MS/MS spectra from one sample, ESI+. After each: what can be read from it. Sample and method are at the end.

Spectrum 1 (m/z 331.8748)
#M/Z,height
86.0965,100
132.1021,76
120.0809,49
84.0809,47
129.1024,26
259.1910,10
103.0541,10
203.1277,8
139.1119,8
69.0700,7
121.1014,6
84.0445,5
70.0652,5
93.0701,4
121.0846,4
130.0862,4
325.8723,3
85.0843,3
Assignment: Small ions: 129.1024 C6H13N2O+, 121.1014 C9H13+, 120.0809 C8H10N+, 103.0541 C8H7+, 86.0965 C5H12N+, 84.0809 C5H10N+, 84.0445 C4H6NO+, 69.0700 C5H9+. Possible markers: 120.0809 (phenylalanine immonium), 86.0965 (leucine or isoleucine immonium), 84.0809 (lysine or pipecolate immonium). No confident formula. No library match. tR 66 s.

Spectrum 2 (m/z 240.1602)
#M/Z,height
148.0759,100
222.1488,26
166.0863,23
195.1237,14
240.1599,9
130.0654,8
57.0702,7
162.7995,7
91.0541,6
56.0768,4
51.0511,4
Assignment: [M+H]+ of C13H21NO3: Salbutamol, CC(C)(C)NCC(O)c1ccc(O)c(CO)c1. Some main peaks are unassigned, so the spectrum may be mixed. tR 113 s.

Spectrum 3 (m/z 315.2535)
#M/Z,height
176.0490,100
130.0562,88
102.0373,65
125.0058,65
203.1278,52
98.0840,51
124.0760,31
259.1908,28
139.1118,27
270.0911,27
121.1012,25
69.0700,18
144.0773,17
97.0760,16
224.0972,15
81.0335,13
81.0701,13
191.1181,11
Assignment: The ion is C18H35O4+. Some main peaks are unassigned, so the spectrum may be mixed. tR 171 s.

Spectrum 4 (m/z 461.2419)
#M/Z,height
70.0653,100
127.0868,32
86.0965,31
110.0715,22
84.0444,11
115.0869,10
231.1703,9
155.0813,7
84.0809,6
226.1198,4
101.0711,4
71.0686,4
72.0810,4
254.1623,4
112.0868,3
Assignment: Small ions: 127.0868 C6H11N2O+, 115.0869 C5H11N2O+, 110.0715 C5H8N3+, 86.0965 C5H12N+, 84.0809 C5H10N+, 84.0444 C4H6NO+, 70.0653 C4H8N+. Possible markers: 110.0715 (histidine immonium), 86.0965 (leucine or isoleucine immonium), 70.0653 (proline immonium). No confident formula. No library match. tR 177 s.

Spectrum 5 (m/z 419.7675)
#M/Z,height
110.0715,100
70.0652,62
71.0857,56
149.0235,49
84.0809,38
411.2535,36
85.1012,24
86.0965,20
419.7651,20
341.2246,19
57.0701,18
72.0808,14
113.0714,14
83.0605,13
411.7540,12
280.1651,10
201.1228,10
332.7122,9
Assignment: Small ions: 113.0714 C5H9N2O+, 110.0715 C5H8N3+, 86.0965 C5H12N+, 85.1012 C6H13+, 84.0809 C5H10N+, 83.0605 C4H7N2+, 72.0808 C4H10N+, 71.0857 C5H11+, 70.0652 C4H8N+, 57.0701 C4H9+. Possible markers: 110.0715 (histidine immonium), 86.0965 (leucine or isoleucine immonium), 84.0809 (lysine or pipecolate immonium). No confident formula. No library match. tR 182 s.

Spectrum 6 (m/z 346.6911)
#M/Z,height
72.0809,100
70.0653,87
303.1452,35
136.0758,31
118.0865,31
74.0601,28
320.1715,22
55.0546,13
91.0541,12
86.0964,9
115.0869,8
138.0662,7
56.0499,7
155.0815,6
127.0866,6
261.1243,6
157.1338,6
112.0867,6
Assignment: Small ions: 138.0662 C6H8N3O+, 136.0758 C8H10NO+, 127.0866 C6H11N2O+, 118.0865 C5H12NO2+, 115.0869 C5H11N2O+, 112.0867 C5H10N3+, 91.0541 C7H7+, 86.0964 C5H12N+, 74.0601 C3H8NO+, 72.0809 C4H10N+, 70.0653 C4H8N+, 56.0499 C3H6N+, 55.0546 C4H7+. Possible markers: 136.0758 (tyrosine immonium), 70.0653 (proline immonium). No confident formula. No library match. tR 193 s.

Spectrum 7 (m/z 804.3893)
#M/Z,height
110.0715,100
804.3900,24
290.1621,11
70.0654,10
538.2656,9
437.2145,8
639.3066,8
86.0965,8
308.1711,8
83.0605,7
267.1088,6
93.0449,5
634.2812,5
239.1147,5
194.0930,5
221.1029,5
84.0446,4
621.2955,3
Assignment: Small ions: 110.0715 C5H8N3+, 93.0449 C5H5N2+, 86.0965 C5H12N+, 83.0605 C4H7N2+, 70.0654 C4H8N+. Possible markers: 110.0715 (histidine immonium). No confident formula. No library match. tR 215 s.

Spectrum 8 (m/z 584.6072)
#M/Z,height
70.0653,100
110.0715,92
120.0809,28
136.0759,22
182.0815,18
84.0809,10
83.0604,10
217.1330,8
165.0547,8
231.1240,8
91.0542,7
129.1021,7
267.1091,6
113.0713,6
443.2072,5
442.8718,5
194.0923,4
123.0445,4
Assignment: Small ions: 136.0759 C8H10NO+, 129.1021 C6H13N2O+, 120.0809 C8H10N+, 113.0713 C5H9N2O+, 110.0715 C5H8N3+, 91.0542 C7H7+, 84.0809 C5H10N+, 83.0604 C4H7N2+, 70.0653 C4H8N+. Possible markers: 136.0759 (tyrosine immonium), 120.0809 (phenylalanine immonium), 110.0715 (histidine immonium). No confident formula. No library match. tR 219 s.

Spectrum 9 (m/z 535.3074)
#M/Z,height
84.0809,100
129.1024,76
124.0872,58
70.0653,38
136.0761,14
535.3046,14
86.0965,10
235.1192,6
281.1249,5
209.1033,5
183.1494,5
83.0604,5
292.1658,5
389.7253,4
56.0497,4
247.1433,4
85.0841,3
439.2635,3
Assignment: Small ions: 136.0761 C8H10NO+, 129.1024 C6H13N2O+, 124.0872 C6H10N3+, 86.0965 C5H12N+, 84.0809 C5H10N+, 70.0653 C4H8N+. Possible markers: 84.0809 (lysine or pipecolate immonium), 70.0653 (proline immonium). No confident formula. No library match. tR 222 s.

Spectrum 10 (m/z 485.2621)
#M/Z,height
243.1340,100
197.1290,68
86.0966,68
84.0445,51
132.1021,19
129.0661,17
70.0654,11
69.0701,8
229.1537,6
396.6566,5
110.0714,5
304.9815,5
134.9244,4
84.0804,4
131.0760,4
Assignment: Tentative composition C22H37N4O8+. Likely class: Carboxylic acids and derivatives. Estimated probability 0.90. tR 225 s.
Peak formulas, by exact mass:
  69.0701 C5H9+
  70.0654 C4H8N+
  84.0445 C4H6NO+
  86.0966 C5H12N+
  110.0714 C5H8N3+
  129.0661 C5H9N2O2+
  132.1021 C6H14NO2+
  197.1290 C10H17N2O2+
  243.1340 C11H19N2O4+

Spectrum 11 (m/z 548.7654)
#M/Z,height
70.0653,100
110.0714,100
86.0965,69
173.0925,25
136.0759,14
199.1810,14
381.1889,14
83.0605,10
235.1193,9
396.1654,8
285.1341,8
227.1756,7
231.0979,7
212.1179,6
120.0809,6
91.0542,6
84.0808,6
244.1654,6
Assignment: Small ions: 173.0925 C7H13N2O3+, 136.0759 C8H10NO+, 120.0809 C8H10N+, 110.0714 C5H8N3+, 91.0542 C7H7+, 86.0965 C5H12N+, 84.0808 C5H10N+, 83.0605 C4H7N2+, 70.0653 C4H8N+. Possible markers: 110.0714 (histidine immonium), 86.0965 (leucine or isoleucine immonium), 70.0653 (proline immonium). No confident formula. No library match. tR 234 s.

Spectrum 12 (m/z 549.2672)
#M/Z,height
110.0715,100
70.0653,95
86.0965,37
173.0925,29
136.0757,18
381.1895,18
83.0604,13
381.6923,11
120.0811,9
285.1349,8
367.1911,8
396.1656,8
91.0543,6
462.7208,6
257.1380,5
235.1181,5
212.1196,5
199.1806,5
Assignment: Tentative composition C25H37N6O8+. Estimated probability 0.56. tR 235 s.
Peak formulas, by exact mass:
  70.0653 C4H8N+
  83.0604 C4H7N2+
  86.0965 C5H12N+
  91.0543 C7H7+
  110.0715 C5H8N3+
  120.0811 C8H10N+
  136.0757 C8H10NO+
  173.0925 C7H13N2O3+
  199.1806 C11H23N2O+
  235.1181 C10H19O6+
  257.1380 C13H21O5+
  285.1349 C15H17N4O2+
  381.1895 C16H25N6O5+
  396.1656 C19H26NO8+

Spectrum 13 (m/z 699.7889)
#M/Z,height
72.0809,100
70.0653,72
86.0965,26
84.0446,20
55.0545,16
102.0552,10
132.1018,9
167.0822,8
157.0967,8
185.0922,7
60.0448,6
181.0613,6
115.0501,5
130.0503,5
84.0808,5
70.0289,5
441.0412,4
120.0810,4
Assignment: Small ions: 167.0822 C8H11N2O2+, 132.1018 C6H14NO2+, 130.0503 C5H8NO3+, 115.0501 C4H7N2O2+, 102.0552 C4H8NO2+, 86.0965 C5H12N+, 84.0446 C4H6NO+, 72.0809 C4H10N+, 70.0653 C4H8N+, 60.0448 C2H6NO+, 55.0545 C4H7+. Possible markers: 86.0965 (leucine or isoleucine immonium), 84.0446 (glutamate or glutamine fragment), 70.0653 (proline immonium). No confident formula. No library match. tR 240 s.

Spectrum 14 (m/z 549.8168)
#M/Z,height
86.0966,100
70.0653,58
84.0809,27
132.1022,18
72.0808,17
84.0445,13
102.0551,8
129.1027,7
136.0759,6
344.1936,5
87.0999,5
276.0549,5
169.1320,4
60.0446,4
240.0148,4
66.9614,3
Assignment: Small ions: 136.0759 C8H10NO+, 132.1022 C6H14NO2+, 129.1027 C6H13N2O+, 102.0551 C4H8NO2+, 86.0966 C5H12N+, 84.0809 C5H10N+, 84.0445 C4H6NO+, 72.0808 C4H10N+, 70.0653 C4H8N+. Possible markers: 86.0966 (leucine or isoleucine immonium), 84.0809 (lysine or pipecolate immonium), 70.0653 (proline immonium). No confident formula. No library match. tR 253 s.

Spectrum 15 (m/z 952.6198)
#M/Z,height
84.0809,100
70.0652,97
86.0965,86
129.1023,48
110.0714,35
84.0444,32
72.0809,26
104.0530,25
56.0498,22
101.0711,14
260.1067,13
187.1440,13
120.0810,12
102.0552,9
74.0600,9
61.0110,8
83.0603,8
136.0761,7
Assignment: Small ions: 136.0761 C8H10NO+, 129.1023 C6H13N2O+, 120.0810 C8H10N+, 110.0714 C5H8N3+, 102.0552 C4H8NO2+, 101.0711 C4H9N2O+, 86.0965 C5H12N+, 84.0809 C5H10N+, 84.0444 C4H6NO+, 83.0603 C4H7N2+, 74.0600 C3H8NO+, 72.0809 C4H10N+, 70.0652 C4H8N+, 56.0498 C3H6N+. Possible markers: 110.0714 (histidine immonium), 86.0965 (leucine or isoleucine immonium), 84.0809 (lysine or pipecolate immonium). No confident formula. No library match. tR 261 s.

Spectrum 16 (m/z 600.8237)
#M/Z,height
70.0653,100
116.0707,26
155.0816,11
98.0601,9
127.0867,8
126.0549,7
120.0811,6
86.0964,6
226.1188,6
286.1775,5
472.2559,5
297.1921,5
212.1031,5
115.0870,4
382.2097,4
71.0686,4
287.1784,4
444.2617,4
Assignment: Small ions: 155.0816 C7H11N2O2+, 127.0867 C6H11N2O+, 126.0549 C6H8NO2+, 120.0811 C8H10N+, 116.0707 C5H10NO2+, 98.0601 C5H8NO+, 86.0964 C5H12N+, 70.0653 C4H8N+. Possible markers: 70.0653 (proline immonium). No confident formula. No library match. tR 262 s.

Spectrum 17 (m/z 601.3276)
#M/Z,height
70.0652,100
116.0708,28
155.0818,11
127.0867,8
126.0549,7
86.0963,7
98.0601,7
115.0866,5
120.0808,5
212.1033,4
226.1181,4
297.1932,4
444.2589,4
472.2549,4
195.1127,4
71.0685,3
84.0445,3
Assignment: Small ions: 155.0818 C7H11N2O2+, 127.0867 C6H11N2O+, 126.0549 C6H8NO2+, 120.0808 C8H10N+, 116.0708 C5H10NO2+, 115.0866 C5H11N2O+, 98.0601 C5H8NO+, 86.0963 C5H12N+, 70.0652 C4H8N+. Possible markers: 70.0652 (proline immonium). No confident formula. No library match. tR 263 s.

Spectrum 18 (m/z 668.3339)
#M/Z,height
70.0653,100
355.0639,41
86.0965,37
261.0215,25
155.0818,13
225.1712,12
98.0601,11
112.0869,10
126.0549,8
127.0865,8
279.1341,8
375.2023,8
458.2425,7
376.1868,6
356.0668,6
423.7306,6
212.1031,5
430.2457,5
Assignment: Small ions: 155.0818 C7H11N2O2+, 127.0865 C6H11N2O+, 126.0549 C6H8NO2+, 112.0869 C5H10N3+, 98.0601 C5H8NO+, 86.0965 C5H12N+, 70.0653 C4H8N+. Possible markers: 86.0965 (leucine or isoleucine immonium), 70.0653 (proline immonium). No confident formula. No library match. tR 264 s.

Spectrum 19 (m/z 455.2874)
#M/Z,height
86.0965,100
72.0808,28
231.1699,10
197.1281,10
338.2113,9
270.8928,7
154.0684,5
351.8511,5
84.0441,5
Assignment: Likely formula C22H38N4O6 ([M+H]+, ion C22H39N4O6+). Estimated probability 0.83. tR 296 s.
Peak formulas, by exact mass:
  72.0808 C4H10N+
  84.0441 C4H6NO+
  86.0965 C5H12N+
  197.1281 C10H17N2O2+
  231.1699 C11H23N2O3+

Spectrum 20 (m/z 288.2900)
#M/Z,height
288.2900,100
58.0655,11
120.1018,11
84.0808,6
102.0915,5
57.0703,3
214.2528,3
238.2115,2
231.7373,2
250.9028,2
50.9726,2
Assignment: Likely formula C17H38NO2 ([M]+, ion C17H38NO2+). Estimated probability 0.82. tR 357 s.
Peak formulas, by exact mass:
  57.0703 C4H9+
  58.0655 C3H8N+
  84.0808 C5H10N+
  102.0915 C5H12NO+
  120.1018 C5H14NO2+
  214.2528 C14H32N+ (loss of C3H6O2)
  288.2900 precursor
Candidates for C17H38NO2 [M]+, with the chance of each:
  dodecyl-bis(2-hydroxyethyl)-methylazanium, CCCCCCCCCCCC[N+](C)(CCO)CCO: 0.50
  2,3-dihydroxypropyl-dodecyl-dimethylazanium, CCCCCCCCCCCC[N+](C)(C)CC(O)CO: 0.06
  none of these: 0.44

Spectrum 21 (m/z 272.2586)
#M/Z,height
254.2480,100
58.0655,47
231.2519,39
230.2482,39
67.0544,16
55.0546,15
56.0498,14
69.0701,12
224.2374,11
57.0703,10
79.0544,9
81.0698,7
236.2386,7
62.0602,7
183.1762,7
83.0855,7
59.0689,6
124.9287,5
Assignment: Likely formula C16H33NO2 ([M+H]+, ion C16H34NO2+). Estimated probability 0.78. tR 370 s.
Peak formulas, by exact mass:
  55.0546 C4H7+
  56.0498 C3H6N+
  57.0703 C4H9+
  58.0655 C3H8N+
  62.0602 C2H8NO+
  67.0544 C5H7+
  69.0701 C5H9+
  79.0544 C6H7+
  81.0698 C6H9+
  83.0855 C6H11+
  224.2374 C15H30N+ (loss of CH4O2)
  230.2482 C14H32NO+ (loss of C2H2O)
  254.2480 C16H32NO+ (loss of H2O)
Candidates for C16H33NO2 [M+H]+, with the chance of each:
  2-(2-hydroxyethylamino)tetradec-3-en-1-ol, CCCCCCCCCCC=CC(CO)NCCO: 0.06
  3-dehydrohexadecasphinganine, CCCCCCCCCCCCCC(=O)C(N)CO: 0.05
  none of these: 0.89

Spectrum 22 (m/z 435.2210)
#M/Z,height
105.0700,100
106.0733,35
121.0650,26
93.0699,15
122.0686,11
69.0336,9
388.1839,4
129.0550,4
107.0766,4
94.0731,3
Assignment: Small ions: 121.0650 C8H9O+, 105.0700 C8H9+, 93.0699 C7H9+, 69.0336 C4H5O+. No confident formula. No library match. tR 374 s.

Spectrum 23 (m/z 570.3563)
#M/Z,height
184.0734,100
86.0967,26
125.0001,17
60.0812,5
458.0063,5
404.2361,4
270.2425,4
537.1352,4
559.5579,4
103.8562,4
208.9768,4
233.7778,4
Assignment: The ion is C30H53NO7P+. Likely class: Glycerophospholipids. Estimated probability 1.00. tR 441 s.
Peak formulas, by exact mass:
  60.0812 C3H10N+
  86.0967 C5H12N+
  125.0001 C2H6O4P+
  184.0734 C5H15NO4P+
  270.2425 C16H32NO2+

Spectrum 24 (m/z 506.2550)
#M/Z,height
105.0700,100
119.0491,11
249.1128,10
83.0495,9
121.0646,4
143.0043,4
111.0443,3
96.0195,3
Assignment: Tentative composition C30H36NO6+. Estimated probability 0.54. tR 487 s.
Peak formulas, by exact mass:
  83.0495 C5H7O+
  105.0700 C8H9+
  119.0491 C8H7O+
  121.0646 C8H9O+
  249.1128 C14H17O4+

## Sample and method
Species: Homo sapiens
Acquired on: Q Exactive
Clinical group: cystic fibrosis
Treatment: before Trikafta
Project: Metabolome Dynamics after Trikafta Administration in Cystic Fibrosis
Tags: Cystic fibrosis, TRIKAFTA
